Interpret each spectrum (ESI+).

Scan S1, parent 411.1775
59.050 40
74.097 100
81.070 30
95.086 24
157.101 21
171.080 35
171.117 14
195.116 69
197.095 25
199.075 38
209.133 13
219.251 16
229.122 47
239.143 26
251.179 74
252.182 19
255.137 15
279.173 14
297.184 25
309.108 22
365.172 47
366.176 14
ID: C22H28NaO6+; most likely C22H28O6 as [M+Na]+. No structure assigned. Eluted at 8.5 min.
Annotated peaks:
- 365.172: C21H26NaO4+ (loss of CH2O2)
- 255.137: C17H19O2+
- 251.179: C19H23+
- 239.143: C17H19O+
- 229.122: C15H17O2+
- 209.133: C16H17+
- 199.075: C13H11O2+
- 197.095: C14H13O+
- 195.116: C15H15+
- 171.080: C12H11O+
- 157.101: C12H13+
- 95.086: C7H11+
- 81.070: C6H9+
- 59.050: C3H7O+

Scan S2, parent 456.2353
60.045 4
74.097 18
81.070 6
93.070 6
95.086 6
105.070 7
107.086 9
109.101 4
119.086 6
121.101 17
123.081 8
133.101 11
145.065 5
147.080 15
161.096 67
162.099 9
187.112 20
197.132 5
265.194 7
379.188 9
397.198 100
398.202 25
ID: Tentative formulas, best first: C19H39NO9P+, score 0.62; C21H39KNO7+, score 0.09. Top candidate: [M+H]+ of C19H38NO9P. If C19H39NO9P+: peaks explained: 397.198 C17H34O8P+, 379.188 C17H32O7P+, 197.132 C15H17+, 187.112 C13H15O+, 161.096 C11H13O+, 147.080 C10H11O+, 145.065 C10H9O+, 123.081 C8H11O+, 119.086 C9H11+, 109.101 C8H13+, 107.086 C8H11+, 105.070 C8H9+, 95.086 C7H11+, 93.070 C7H9+, 81.070 C6H9+, 74.097 C4H12N+, 60.045 C2H6NO+. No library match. Eluted at 8.6 min.

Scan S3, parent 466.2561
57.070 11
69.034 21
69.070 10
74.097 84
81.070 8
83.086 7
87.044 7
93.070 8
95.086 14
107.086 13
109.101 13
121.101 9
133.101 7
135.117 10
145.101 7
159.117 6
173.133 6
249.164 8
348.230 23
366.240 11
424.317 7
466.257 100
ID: Tentative composition C26H37NNaO5+. This ion alone may not settle the call. Eluted at 8.6 min.
Annotated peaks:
- 466.257: precursor
- 366.240: C22H33NNaO2+
- 348.230: C22H31NNaO+
- 249.164: C19H21+
- 109.101: C8H13+
- 107.086: C8H11+
- 95.086: C7H11+
- 93.070: C7H9+
- 87.044: C4H7O2+
- 83.086: C6H11+
- 81.070: C6H9+
- 74.097: C4H12N+
- 69.070: C5H9+
- 69.034: C4H5O+
- 57.070: C4H9+

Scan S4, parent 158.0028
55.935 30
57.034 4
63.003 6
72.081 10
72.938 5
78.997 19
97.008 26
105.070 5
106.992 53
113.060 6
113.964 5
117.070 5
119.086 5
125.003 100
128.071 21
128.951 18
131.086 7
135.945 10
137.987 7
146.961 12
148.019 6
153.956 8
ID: Formula: undetermined. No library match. Eluted at 8.5 min.

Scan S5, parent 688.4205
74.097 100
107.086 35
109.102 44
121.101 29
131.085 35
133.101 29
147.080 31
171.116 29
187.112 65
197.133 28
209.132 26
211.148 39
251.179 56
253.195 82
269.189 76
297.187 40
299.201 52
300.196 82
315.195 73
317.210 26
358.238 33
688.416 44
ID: Low-mass fragments fit 109.102 C8H13+, 107.086 C8H11+. Formula: undetermined. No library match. Eluted at 8.5 min.

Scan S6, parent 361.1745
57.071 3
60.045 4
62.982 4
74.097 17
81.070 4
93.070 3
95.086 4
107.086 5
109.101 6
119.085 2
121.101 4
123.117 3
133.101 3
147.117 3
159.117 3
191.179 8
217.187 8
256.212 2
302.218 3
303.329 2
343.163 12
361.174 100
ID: Low-mass fragments fit 123.117 C9H15+, 119.085 C9H11+, 109.101 C8H13+, 107.086 C8H11+, 95.086 C7H11+, 93.070 C7H9+, 81.070 C6H9+. Formula: undetermined. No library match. Eluted at 8.5 min.

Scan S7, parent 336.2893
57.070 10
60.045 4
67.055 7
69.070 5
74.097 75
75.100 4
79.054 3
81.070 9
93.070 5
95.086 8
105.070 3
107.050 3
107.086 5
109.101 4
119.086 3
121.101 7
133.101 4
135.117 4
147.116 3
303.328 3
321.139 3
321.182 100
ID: Ion formula C21H38NO2+; adduct and structure open. Some main peaks are unassigned, so the spectrum may be mixed. Eluted at 8.5 min.

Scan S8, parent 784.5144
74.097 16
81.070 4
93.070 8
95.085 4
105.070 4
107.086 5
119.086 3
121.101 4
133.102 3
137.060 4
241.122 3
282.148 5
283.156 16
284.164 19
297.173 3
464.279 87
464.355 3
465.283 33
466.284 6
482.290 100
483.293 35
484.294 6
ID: Low-mass fragments fit 107.086 C8H11+, 93.070 C7H9+. Formula: undetermined. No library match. Eluted at 8.5 min.

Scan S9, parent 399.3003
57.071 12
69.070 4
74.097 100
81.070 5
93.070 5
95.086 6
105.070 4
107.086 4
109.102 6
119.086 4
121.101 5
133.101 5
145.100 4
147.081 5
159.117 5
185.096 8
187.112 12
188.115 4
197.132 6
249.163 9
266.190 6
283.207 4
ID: Tentative composition C25H39N2O2+. This ion alone may not settle the call. Eluted at 8.6 min.
Annotated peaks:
- 266.190: C19H24N+
- 197.132: C15H17+
- 187.112: C13H15O+
- 185.096: C13H13O+
- 147.081: C10H11O+
- 119.086: C9H11+
- 109.102: C8H13+
- 107.086: C8H11+
- 105.070: C8H9+
- 95.086: C7H11+
- 93.070: C7H9+
- 81.070: C6H9+
- 74.097: C4H12N+
- 69.070: C5H9+
- 57.071: C4H9+

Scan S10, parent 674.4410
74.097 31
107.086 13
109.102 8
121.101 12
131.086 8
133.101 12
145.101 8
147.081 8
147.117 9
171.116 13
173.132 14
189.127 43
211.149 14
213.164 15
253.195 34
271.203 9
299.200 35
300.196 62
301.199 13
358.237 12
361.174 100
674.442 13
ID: Tentative composition C42H60NO6+. This ion alone may not settle the call. Eluted at 8.5 min.
Annotated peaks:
- 674.442: precursor
- 358.237: C22H32NO3+
- 300.196: C19H26NO2+
- 299.200: C20H27O2+
- 253.195: C19H25+
- 213.164: C16H21+
- 211.149: C16H19+
- 189.127: C13H17O+
- 147.081: C10H11O+
- 109.102: C8H13+
- 107.086: C8H11+
- 74.097: C4H12N+

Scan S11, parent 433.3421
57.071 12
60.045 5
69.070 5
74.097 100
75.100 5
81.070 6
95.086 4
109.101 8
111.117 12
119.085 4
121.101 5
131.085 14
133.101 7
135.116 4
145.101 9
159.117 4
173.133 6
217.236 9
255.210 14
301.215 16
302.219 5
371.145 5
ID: Tentative composition C26H45N2O3+. Eluted at 8.6 min.
Annotated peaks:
- 255.210: C19H27+
- 111.117: C8H15+
- 109.101: C8H13+
- 95.086: C7H11+
- 81.070: C6H9+
- 74.097: C4H12N+
- 69.070: C5H9+
- 60.045: C2H6NO+
- 57.071: C4H9+

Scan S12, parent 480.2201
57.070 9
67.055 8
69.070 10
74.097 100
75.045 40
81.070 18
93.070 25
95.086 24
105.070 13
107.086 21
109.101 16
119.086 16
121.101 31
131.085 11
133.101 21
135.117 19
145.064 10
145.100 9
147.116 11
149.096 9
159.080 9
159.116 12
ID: Low-mass fragments fit 149.096 C10H13O+, 119.086 C9H11+, 109.101 C8H13+, 107.086 C8H11+, 105.070 C8H9+, 95.086 C7H11+, 93.070 C7H9+, 81.070 C6H9+, 69.070 C5H9+, 67.055 C5H7+, 57.070 C4H9+. Formula: undetermined. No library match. Eluted at 8.5 min.

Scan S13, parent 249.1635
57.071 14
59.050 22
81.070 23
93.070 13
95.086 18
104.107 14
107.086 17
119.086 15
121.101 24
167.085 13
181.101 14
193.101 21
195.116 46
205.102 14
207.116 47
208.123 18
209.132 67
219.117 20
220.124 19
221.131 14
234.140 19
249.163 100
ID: Tentative composition C19H21+. Eluted at 8.5 min.
Annotated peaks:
- 249.163: precursor
- 234.140: C18H18+•
- 220.124: C17H16+•
- 219.117: C17H15+ (loss of C2H6)
- 209.132: C16H17+ (loss of C3H4)
- 207.116: C16H15+ (loss of C3H6)
- 205.102: C16H13+ (loss of C3H8)
- 193.101: C15H13+ (loss of C4H8)
- 181.101: C14H13+ (loss of C5H8)
- 167.085: C13H11+ (loss of C6H10)
- 119.086: C9H11+
- 107.086: C8H11+
- 95.086: C7H11+
- 93.070: C7H9+
- 81.070: C6H9+
- 57.071: C4H9+

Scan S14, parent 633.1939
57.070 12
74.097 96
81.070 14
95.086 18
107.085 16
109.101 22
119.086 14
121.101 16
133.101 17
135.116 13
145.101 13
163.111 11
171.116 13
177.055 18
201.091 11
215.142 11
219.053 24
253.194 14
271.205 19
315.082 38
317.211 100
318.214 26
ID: Low-mass fragments fit 119.086 C9H11+, 109.101 C8H13+, 107.085 C8H11+, 95.086 C7H11+, 81.070 C6H9+. Formula: undetermined. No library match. Eluted at 8.5 min.

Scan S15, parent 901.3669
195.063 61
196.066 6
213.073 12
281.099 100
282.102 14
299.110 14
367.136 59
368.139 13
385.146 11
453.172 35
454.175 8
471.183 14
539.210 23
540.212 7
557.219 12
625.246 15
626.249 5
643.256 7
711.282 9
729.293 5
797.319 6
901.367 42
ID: Likely CC(O)CC(=O)OC(C)CC(=O)OC(C)CC(=O)OC(C)CC(=O)OC(C)CC(=O)OC(C)CC(=O)OC(C)CC(=O)OC(C)CC(=O)OC(C)CC(=O)OC(C)CC(=O)O (C40H62O21, [M+Na]+). Eluted at 8.6 min.
Annotated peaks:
- 901.367: precursor
- 797.319: C36H54NaO18+
- 729.293: C32H50NaO17+
- 643.256: C28H44NaO15+
- 625.246: C28H42NaO14+
- 539.210: C24H36NaO12+
- 471.183: C20H32NaO11+
- 453.172: C20H30NaO10+
- 385.146: C16H26NaO9+
- 367.136: C16H24NaO8+
- 299.110: C12H20NaO7+
- 281.099: C12H18NaO6+
- 213.073: C8H14NaO5+
- 195.063: C8H12NaO4+
Ranked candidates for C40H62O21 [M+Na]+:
- 76% CC(O)CC(=O)OC(C)CC(=O)OC(C)CC(=O)OC(C)CC(=O)OC(C)CC(=O)OC(C)CC(=O)OC(C)CC(=O)OC(C)CC(=O)OC(C)CC(=O)OC(C)CC(=O)O
- 24% something else

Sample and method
Source given for the study: environmental samples
Mass spectrometer: Q Exactive HF
Preparation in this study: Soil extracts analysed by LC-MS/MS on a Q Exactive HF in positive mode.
Sample metadata: setting: forest; method: positive mode LC-MS/MS, Q Exactive HF; material: forest soil
Title: Tuebingen Forest Soil Meta-Metabolome
